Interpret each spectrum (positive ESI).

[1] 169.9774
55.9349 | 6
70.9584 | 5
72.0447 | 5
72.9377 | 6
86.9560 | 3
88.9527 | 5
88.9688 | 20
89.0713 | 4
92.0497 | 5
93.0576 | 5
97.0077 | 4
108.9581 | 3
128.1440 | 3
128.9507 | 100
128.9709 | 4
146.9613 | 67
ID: Reads as inorganic or metal-containing ion. (p = 0.80). Observed at 282 s.

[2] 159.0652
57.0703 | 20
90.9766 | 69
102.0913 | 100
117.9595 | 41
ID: Reads as inorganic or metal-containing ion. A better scan would help confirm this. (p = 0.78). Observed at 284 s.

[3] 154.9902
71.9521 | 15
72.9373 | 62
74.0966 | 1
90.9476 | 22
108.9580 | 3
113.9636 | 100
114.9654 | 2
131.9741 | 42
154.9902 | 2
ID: Reads as inorganic or metal-containing ion. (p = 0.80). Observed at 287 s.

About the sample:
Acquired on: Q Exactive
Study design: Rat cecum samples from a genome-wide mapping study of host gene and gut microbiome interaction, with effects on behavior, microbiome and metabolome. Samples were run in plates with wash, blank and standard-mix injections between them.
Run type: blank
Method: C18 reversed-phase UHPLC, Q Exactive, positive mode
Title: SEED - Rat Cecum
Tags: SEED, CMI, rat, cecum
Accession: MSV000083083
